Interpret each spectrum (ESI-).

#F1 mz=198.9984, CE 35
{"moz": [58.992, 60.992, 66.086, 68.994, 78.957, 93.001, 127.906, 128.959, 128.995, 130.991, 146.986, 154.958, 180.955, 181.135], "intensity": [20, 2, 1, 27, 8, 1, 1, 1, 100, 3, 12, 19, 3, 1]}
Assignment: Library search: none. Ranked ion formulas (unconfirmed): C4H8O7P- (50% of fragment height). RT = 1258 s

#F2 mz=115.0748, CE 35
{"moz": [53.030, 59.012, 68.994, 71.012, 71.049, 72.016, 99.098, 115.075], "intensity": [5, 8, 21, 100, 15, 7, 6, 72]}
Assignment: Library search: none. Ranked ion formulas (unconfirmed): C6H11O2- (59% of fragment height). The first would be C6H12O2 as [M-H]-. Assuming C6H11O2-: peaks explained: 71.049 C4H7O-, 71.012 C3H3O2-, 59.012 C2H3O2-. The spectrum may be mixed. RT = 1262 s

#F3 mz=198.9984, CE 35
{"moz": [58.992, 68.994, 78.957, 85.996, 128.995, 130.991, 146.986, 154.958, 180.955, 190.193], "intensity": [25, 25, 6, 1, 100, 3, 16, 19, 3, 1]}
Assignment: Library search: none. Ranked ion formulas (unconfirmed): C4H8O7P- (43% of fragment height). RT = 1307 s

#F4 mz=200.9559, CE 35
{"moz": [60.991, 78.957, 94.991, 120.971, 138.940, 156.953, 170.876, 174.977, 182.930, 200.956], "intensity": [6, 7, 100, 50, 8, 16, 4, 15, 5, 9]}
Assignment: Likely inorganic or metal-containing ion. RT = 1308 s

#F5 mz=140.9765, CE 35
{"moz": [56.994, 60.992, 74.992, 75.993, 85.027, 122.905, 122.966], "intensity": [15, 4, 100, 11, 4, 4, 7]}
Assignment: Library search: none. Ranked ion formulas (unconfirmed): C3H6ClO2S- (39% of fragment height). RT = 1339 s

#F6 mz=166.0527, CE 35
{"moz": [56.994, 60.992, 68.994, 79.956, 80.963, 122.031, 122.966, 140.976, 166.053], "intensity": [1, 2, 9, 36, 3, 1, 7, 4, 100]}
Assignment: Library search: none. Ranked ion formulas (unconfirmed): C5H12NO3S- (41% of fragment height). RT = 1359 s

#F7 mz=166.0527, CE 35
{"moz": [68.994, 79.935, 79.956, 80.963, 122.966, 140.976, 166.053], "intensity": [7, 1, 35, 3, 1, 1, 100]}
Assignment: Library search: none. Ranked ion formulas (unconfirmed): C5H12NO3S- (45% of fragment height). RT = 1407 s

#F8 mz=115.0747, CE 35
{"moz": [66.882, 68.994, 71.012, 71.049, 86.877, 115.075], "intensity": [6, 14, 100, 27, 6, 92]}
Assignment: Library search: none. Ranked ion formulas (unconfirmed): C6H11O2- (64% of fragment height). The first would be C6H12O2 as [M-H]-. Assuming C6H11O2-: main product ions: 71.049 C4H7O-, 71.012 C3H3O2-. The spectrum may be mixed. RT = 1410 s

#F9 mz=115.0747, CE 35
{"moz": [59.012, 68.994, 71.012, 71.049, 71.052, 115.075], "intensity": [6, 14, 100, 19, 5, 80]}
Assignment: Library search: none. Ranked ion formulas (unconfirmed): C6H11O2- (55% of fragment height). The first would be C6H12O2 as [M-H]-. Assuming C6H11O2-: main product ions: 71.012 C3H3O2-, 59.012 C2H3O2-. The spectrum may be mixed. RT = 1510 s

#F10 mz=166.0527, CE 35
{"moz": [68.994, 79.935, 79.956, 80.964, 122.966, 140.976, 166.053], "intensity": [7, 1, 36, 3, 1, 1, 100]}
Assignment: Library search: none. Ranked ion formulas (unconfirmed): C5H12NO3S- (47% of fragment height). The first would be C5H13NO3S as [M-H]-. RT = 1532 s

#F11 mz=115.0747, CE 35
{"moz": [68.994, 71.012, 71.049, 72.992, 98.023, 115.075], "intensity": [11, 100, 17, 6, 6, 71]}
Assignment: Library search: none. Ranked ion formulas (unconfirmed): C6H11O2- (45% of fragment height). The first would be C6H12O2 as [M-H]-. Low-mass fragments fit 71.012 C3H3O2-. The spectrum may be mixed. RT = 1535 s

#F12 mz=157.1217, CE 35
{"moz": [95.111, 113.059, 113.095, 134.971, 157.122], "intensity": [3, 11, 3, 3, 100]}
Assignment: Tentative composition C9H17O2-. RT = 1571 s

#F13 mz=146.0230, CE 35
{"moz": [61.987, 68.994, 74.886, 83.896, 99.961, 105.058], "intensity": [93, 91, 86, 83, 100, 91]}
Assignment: Likely inorganic or metal-containing ion. RT = 1609 s

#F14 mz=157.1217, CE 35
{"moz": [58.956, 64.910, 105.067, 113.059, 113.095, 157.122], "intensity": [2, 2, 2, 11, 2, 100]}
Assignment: Tentative composition C9H17O2-. RT = 1620 s.
Peaks:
  113.059 C6H9O2- (loss of C3H8)
  157.122 precursor
Ranked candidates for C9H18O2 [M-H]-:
  0.35 3,5,5-trimethyl-hexanoic acid, CC(CC(=O)O)CC(C)(C)C
  0.65 none of these

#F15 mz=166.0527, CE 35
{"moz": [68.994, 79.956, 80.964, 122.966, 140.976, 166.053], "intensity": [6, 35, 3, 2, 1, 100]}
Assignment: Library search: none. Ranked ion formulas (unconfirmed): C5H12NO3S- (63% of fragment height). The first would be C5H13NO3S as [M-H]-. RT = 1630 s

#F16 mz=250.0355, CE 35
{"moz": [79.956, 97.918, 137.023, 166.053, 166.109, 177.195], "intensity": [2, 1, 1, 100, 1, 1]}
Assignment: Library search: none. Ranked ion formulas (unconfirmed): C8H12NO6S- (78% of fragment height). RT = 1634 s

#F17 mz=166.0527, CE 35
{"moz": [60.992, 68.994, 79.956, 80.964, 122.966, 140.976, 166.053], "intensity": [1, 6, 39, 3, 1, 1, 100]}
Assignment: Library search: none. Ranked ion formulas (unconfirmed): C5H12NO3S- (52% of fragment height). The first would be C5H13NO3S as [M-H]-. RT = 1678 s

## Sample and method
Sample origin: Mus musculus
Instrument: Thermo Q Exactive Orbitrap
Preparation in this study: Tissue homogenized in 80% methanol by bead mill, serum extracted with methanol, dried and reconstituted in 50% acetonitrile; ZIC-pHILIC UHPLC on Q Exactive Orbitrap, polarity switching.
This injection: genotype: Akita diabetic dam; treatment: 13C-glucose infusion of dam for 3 hours; health: diabetic pregnancy (hyperglycemic); material: maternal serum; time: embryonic day 18
Title: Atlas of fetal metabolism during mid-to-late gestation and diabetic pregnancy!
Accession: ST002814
